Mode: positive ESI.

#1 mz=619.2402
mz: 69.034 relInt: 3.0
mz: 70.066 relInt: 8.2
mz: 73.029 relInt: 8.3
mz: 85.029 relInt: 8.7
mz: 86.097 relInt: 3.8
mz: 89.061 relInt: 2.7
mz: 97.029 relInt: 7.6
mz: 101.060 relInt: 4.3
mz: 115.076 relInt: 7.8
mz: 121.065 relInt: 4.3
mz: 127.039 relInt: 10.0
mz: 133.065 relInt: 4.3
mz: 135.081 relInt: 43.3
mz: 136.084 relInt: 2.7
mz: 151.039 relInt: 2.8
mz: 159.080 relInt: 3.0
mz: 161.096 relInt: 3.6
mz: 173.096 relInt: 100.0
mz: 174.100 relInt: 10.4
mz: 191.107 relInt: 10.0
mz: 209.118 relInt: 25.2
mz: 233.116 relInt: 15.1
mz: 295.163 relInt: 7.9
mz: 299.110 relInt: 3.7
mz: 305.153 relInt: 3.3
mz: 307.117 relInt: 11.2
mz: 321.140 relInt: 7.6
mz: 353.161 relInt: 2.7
By mass alone: 127.039 C6H7O3+, 97.029 C5H5O2+, 85.029 C4H5O2+, 73.029 C3H5O2+, 70.066 C4H8N+. Eluted at 5.1 min.

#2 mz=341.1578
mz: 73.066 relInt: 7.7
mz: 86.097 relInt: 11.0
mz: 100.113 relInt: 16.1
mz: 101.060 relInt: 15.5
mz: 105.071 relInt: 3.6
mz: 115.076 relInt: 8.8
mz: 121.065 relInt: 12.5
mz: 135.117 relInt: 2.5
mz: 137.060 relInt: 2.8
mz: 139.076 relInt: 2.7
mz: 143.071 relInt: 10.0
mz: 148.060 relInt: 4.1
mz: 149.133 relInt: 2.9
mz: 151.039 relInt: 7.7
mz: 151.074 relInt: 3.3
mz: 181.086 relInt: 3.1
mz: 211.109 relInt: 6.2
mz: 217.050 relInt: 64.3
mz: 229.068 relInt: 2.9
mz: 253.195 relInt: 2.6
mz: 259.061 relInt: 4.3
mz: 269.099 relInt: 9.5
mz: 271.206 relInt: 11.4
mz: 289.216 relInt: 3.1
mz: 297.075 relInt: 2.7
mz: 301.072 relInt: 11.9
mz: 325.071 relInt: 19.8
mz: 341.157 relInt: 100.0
By mass alone: 115.076 C6H11O2+, 105.071 C8H9+, 101.060 C5H9O2+, 100.113 C6H14N+, 86.097 C5H12N+, 73.066 C4H9O+. Commonly read as 86.097 (leucine or isoleucine immonium), though other structures fit. Eluted at 4.9 min.

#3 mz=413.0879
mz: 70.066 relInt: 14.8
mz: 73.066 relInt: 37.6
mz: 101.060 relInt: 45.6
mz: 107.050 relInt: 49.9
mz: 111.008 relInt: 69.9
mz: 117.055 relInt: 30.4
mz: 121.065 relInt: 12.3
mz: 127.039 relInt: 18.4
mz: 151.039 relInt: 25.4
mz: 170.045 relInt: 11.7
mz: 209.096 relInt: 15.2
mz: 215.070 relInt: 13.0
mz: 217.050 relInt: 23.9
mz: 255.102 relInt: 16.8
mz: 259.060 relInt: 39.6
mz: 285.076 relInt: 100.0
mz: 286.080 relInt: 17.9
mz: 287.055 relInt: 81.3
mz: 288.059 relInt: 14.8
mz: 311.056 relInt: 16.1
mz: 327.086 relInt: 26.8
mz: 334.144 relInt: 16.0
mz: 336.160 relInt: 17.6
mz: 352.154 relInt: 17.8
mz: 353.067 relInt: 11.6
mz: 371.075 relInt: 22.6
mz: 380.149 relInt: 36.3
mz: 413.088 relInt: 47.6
Precursor loses C2H4O2 to 353.067. By mass alone: 127.039 C6H7O3+, 117.055 C5H9O3+, 111.008 C5H3O3+, 107.050 C7H7O+, 101.060 C5H9O2+, 73.066 C4H9O+, 70.066 C4H8N+. Eluted at 5.2 min.

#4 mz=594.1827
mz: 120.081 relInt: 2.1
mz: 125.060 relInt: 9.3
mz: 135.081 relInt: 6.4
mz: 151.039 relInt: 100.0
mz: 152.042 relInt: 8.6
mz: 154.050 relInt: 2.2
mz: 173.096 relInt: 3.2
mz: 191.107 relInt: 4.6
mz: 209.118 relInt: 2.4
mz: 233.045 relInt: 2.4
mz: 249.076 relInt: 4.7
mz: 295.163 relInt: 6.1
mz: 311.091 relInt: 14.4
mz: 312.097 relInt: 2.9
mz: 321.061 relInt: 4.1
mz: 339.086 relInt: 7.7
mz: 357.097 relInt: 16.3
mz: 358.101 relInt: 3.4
By mass alone: 125.060 C7H9O2+. Eluted at 5.1 min.

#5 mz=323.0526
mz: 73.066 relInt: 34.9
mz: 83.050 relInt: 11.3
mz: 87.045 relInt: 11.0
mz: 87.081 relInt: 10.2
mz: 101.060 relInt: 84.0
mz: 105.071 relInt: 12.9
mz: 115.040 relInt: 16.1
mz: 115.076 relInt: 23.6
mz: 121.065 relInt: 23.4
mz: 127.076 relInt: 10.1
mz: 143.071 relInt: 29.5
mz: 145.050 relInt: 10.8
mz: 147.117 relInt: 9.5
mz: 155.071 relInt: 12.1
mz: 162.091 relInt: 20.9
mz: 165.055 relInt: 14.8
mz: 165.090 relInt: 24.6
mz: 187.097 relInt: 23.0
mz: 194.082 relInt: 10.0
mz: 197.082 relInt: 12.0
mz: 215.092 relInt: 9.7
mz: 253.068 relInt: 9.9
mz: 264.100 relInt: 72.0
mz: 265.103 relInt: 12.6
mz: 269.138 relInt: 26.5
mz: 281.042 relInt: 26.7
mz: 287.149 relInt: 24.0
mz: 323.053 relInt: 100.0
Ion formula probably C16H12NaO6+. Eluted at 5.0 min.

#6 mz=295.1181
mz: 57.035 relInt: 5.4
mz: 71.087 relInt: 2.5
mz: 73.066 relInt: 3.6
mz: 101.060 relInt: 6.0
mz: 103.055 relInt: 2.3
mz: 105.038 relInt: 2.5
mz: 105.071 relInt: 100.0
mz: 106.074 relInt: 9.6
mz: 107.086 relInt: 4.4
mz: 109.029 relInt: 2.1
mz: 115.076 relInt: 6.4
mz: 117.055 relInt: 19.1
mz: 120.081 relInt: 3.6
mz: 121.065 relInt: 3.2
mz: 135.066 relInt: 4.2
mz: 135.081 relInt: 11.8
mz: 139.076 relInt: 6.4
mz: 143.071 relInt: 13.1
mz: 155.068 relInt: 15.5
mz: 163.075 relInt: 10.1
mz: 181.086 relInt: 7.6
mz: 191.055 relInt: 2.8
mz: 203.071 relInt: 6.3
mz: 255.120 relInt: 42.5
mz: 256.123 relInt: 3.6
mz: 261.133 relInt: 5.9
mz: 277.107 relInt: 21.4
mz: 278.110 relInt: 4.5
Ion formula probably C15H19O6+. Another ion of the same compound would help confirm this. Confidence 0.65. Eluted at 5.0 min.
Fragment ions: 277.107 C15H17O5+ loss of H2O; 203.071 C12H11O3+ loss of C3H8O3; 181.086 C10H13O3+; 163.075 C10H11O2+; 143.071 C7H11O3+; 139.076 C8H11O2+; 117.055 C5H9O3+; 115.076 C6H11O2+; 107.086 C8H11+; 105.071 C8H9+; 101.060 C5H9O2+; 57.035 C3H5O+

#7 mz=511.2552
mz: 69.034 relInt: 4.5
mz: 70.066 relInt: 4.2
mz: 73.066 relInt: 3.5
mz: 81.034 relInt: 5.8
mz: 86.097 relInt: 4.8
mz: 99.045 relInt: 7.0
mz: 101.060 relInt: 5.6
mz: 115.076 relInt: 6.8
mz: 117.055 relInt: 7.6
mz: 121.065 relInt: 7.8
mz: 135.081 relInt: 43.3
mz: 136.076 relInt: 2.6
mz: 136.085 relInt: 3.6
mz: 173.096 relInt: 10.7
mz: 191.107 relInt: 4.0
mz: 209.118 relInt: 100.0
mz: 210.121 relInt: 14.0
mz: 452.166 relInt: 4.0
Formula candidates: C27H35N4O6+ (score 0.09, explains 97%). By mass alone: 117.055 C5H9O3+, 101.060 C5H9O2+, 99.045 C5H7O2+, 81.034 C5H5O+. Eluted at 5.1 min.

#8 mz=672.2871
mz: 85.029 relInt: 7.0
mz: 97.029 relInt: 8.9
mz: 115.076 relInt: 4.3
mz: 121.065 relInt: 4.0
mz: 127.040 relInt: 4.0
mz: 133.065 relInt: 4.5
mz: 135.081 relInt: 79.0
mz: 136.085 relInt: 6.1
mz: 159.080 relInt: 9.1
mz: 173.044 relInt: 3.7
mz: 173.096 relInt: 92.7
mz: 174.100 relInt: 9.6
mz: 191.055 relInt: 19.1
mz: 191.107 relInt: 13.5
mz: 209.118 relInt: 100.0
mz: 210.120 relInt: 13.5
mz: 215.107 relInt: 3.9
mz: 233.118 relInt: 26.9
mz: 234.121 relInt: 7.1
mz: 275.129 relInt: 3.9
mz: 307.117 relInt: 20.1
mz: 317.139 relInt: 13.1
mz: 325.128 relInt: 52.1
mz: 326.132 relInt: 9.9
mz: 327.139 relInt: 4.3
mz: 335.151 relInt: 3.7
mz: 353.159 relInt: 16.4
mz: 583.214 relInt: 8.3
By mass alone: 97.029 C5H5O2+, 85.029 C4H5O2+. Eluted at 5.1 min.

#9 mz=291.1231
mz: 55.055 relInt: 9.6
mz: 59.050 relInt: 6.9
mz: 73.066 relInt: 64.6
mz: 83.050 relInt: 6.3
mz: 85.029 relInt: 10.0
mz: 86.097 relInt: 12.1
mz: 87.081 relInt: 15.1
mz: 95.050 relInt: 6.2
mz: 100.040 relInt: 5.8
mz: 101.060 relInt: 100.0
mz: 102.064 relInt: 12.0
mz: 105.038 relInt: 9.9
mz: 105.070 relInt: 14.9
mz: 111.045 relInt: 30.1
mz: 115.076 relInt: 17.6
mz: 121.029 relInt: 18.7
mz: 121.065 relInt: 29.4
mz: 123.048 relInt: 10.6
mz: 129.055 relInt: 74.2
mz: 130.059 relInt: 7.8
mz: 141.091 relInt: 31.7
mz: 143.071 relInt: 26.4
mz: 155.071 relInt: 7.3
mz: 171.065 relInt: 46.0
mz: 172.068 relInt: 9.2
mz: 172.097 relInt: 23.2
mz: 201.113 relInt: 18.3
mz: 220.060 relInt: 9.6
By mass alone: 129.055 C6H9O3+, 115.076 C6H11O2+, 111.045 C6H7O2+, 105.070 C8H9+, 101.060 C5H9O2+, 100.040 C4H6NO2+, 95.050 C6H7O+, 87.081 C5H11O+, 86.097 C5H12N+, 85.029 C4H5O2+, 83.050 C5H7O+, 73.066 C4H9O+. Eluted at 5.1 min.

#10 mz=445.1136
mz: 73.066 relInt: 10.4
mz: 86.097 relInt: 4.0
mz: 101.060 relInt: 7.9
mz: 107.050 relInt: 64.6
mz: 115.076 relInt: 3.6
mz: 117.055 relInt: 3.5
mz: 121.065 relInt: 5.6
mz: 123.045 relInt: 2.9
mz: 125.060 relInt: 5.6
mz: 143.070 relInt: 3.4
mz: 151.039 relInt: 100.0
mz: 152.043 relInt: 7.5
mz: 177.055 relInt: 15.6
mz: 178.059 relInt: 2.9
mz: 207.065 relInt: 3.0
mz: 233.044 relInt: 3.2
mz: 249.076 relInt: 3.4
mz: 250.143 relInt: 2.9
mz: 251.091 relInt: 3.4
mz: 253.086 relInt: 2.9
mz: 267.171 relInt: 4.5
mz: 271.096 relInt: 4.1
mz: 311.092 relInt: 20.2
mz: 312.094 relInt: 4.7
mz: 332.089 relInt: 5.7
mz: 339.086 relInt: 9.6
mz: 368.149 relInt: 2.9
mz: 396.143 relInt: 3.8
Formula candidates: C23H17N4O6+ (score 0.13, explains 90%). By mass alone: 125.060 C7H9O2+, 107.050 C7H7O+, 101.060 C5H9O2+, 73.066 C4H9O+. Eluted at 5.1 min.

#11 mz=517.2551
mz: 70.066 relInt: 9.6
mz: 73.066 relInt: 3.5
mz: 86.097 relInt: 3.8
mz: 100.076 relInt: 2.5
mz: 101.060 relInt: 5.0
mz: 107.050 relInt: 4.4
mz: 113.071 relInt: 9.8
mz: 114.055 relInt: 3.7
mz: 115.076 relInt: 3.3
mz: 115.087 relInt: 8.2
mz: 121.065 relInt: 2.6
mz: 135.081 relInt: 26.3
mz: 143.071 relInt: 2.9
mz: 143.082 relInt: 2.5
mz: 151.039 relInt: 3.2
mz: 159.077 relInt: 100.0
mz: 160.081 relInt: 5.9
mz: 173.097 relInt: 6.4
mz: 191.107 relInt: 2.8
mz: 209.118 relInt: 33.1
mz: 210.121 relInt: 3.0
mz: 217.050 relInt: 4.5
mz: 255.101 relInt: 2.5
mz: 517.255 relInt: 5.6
Formula candidates: C27H37N2O8+ (score 0.10, explains 96%). By mass alone: 159.077 C6H11N2O3+, 115.087 C5H11N2O+, 113.071 C5H9N2O+, 101.060 C5H9O2+, 70.066 C4H8N+. Eluted at 5.0 min.

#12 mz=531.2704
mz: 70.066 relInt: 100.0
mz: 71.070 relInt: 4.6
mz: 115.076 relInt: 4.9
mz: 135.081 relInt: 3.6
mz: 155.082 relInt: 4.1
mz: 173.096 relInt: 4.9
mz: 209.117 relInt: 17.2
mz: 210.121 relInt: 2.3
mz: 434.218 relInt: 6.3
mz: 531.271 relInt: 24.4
Formula candidates: C28H39N2O8+ (score 0.43, explains 82%). By mass alone: 70.066 C4H8N+. Commonly read as 70.066 (proline immonium), though other structures fit. Eluted at 4.9 min.

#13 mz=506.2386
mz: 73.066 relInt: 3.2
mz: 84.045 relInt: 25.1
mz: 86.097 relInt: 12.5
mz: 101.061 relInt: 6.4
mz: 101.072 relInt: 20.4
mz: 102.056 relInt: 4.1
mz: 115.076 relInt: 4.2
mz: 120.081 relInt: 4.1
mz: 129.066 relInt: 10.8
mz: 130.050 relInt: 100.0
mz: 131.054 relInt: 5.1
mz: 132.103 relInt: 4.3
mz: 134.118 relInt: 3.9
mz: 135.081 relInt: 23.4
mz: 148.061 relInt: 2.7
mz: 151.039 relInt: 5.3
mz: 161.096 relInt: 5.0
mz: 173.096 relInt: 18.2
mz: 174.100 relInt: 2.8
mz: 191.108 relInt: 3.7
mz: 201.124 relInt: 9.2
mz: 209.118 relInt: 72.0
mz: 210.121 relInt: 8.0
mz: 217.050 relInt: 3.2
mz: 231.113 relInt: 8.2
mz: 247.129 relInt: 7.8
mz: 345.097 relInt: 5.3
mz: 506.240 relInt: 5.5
Formula candidates: C27H32N5O5+ (score 0.09, explains 90%). By mass alone: 130.050 C5H8NO3+, 129.066 C5H9N2O2+, 101.072 C4H9N2O+, 86.097 C5H12N+, 84.045 C4H6NO+. Commonly read as 84.045 (glutamate or glutamine fragment), though other structures fit. Eluted at 4.9 min.

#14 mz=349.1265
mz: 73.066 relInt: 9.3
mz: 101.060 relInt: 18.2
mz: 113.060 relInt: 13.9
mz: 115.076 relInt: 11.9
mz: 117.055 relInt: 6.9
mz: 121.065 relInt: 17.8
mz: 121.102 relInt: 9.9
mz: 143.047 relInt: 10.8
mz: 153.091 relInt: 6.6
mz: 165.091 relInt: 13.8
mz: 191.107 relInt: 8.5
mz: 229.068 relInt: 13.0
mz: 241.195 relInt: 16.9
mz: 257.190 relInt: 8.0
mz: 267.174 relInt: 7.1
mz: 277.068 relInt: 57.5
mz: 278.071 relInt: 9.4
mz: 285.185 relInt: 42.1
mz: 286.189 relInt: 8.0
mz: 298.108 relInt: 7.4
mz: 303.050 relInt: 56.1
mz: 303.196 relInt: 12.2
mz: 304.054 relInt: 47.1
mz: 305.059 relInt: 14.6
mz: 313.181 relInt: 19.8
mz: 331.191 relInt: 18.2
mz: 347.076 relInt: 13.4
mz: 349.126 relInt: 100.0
By mass alone: 121.102 C9H13+, 117.055 C5H9O3+, 115.076 C6H11O2+, 113.060 C6H9O2+, 101.060 C5H9O2+, 73.066 C4H9O+. Eluted at 5.1 min.

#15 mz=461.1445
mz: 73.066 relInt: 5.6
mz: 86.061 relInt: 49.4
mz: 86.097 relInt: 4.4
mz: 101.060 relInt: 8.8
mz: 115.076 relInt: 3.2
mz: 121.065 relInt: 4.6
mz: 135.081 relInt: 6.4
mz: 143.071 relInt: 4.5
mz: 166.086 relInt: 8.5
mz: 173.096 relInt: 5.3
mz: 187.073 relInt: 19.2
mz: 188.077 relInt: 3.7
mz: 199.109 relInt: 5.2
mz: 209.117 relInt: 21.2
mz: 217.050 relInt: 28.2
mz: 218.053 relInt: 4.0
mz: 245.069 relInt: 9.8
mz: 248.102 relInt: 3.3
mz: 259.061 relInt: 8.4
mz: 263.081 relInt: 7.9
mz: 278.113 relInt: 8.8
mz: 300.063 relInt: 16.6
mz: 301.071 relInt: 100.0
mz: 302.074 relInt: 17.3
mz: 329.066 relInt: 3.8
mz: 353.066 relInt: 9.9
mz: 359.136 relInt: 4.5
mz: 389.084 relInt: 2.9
By mass alone: 101.060 C5H9O2+, 86.061 C4H8NO+, 73.066 C4H9O+. Eluted at 4.9 min.

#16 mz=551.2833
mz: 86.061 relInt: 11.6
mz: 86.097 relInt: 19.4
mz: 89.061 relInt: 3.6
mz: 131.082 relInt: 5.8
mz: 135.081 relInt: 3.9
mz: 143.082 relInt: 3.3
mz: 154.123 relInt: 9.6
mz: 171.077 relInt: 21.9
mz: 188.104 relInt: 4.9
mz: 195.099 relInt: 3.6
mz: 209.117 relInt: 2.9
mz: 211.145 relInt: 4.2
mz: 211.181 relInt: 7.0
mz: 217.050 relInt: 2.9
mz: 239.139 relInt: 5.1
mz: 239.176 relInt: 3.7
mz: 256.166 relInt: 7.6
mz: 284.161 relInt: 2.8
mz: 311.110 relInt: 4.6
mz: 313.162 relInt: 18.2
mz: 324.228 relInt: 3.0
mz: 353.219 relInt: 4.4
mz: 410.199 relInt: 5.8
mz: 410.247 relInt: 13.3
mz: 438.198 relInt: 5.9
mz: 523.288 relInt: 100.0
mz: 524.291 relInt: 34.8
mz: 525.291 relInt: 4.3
By mass alone: 171.077 C7H11N2O3+, 86.097 C5H12N+, 86.061 C4H8NO+. Commonly read as 86.097 (leucine or isoleucine immonium), though other structures fit. Eluted at 5.0 min.

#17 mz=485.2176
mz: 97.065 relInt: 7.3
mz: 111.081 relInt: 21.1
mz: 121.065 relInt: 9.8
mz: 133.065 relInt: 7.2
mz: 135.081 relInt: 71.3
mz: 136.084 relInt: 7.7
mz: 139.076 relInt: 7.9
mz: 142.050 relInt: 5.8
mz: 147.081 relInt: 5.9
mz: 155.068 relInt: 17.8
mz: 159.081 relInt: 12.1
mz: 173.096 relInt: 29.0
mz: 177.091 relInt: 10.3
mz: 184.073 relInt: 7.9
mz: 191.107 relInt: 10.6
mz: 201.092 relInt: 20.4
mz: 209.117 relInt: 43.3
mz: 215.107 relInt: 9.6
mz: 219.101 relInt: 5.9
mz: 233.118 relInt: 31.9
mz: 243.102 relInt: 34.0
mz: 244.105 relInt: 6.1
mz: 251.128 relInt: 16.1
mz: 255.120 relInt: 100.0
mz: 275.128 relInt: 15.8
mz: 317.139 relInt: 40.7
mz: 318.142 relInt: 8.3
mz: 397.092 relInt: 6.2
By mass alone: 142.050 C6H8NO3+, 111.081 C7H11O+, 97.065 C6H9O+. Eluted at 5.0 min.

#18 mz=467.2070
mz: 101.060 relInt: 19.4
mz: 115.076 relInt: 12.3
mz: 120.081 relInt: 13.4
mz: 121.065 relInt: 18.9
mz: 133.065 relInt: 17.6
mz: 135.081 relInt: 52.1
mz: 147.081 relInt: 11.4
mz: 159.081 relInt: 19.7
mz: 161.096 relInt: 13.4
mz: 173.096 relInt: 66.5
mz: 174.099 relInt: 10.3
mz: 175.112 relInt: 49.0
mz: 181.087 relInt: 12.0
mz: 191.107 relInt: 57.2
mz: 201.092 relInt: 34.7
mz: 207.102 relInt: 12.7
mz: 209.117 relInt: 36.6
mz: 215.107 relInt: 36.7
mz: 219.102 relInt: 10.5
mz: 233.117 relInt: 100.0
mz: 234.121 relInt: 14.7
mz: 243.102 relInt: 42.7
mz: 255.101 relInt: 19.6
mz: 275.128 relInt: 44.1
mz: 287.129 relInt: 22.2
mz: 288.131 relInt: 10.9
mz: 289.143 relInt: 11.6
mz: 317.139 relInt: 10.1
Formula candidates: C27H31O7+ (score 0.76, explains 93%); C19H35N2O9S+ (score 0.11, explains 100%). If C27H31O7+: fragments: 317.139 C18H21O5+, 287.129 C17H19O4+, 275.128 C16H19O4+, 255.101 C16H15O3+, 243.102 C15H15O3+, 233.117 C14H17O3+, 219.102 C13H15O3+, 215.107 C14H15O2+, 209.117 C12H17O3+, 207.102 C12H15O3+, 201.092 C13H13O2+, 191.107 C12H15O2+, 181.087 C10H13O3+, 175.112 C12H15O+, 173.096 C12H13O+, 161.096 C11H13O+, 159.081 C11H11O+, 147.081 C10H11O+, 133.065 C9H9O+, 115.076 C6H11O2+, 101.060 C5H9O2+. Eluted at 5.0 min.

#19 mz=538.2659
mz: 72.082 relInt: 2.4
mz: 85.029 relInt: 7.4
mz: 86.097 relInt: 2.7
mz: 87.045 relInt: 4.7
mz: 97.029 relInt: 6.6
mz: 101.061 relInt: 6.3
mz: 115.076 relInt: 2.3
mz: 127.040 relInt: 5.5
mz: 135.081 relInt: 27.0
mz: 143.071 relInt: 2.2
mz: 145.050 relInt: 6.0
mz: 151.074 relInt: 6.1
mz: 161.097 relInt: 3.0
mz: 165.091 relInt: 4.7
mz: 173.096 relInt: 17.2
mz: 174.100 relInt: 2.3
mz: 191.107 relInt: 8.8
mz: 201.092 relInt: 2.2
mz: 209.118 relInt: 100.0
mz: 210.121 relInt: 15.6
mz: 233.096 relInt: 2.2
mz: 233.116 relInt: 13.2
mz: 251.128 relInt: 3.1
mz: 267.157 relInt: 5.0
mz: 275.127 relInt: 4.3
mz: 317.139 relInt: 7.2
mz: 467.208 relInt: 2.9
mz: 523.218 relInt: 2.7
Ion formula probably C27H40NO10+. Another ion of the same compound would help confirm this. Confidence 0.51. Eluted at 5.0 min.
Fragment ions: 317.139 C18H21O5+; 209.118 C12H17O3+; 191.107 C12H15O2+; 173.096 C12H13O+; 165.091 C10H13O2+; 145.050 C6H9O4+; 127.040 C6H7O3+; 101.061 C5H9O2+; 97.029 C5H5O2+; 87.045 C4H7O2+; 85.029 C4H5O2+

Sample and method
Organism or sample type: Fusarium fujikuroi
MS platform: Q Exactive
Medium: low-nitrogen ICI medium (6 mM NH4NO3)
Material: culture extract
Treatment: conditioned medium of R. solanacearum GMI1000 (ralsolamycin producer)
Dataset: Fusarium
Keywords: Co-Culture 10% ICI 100% ICI
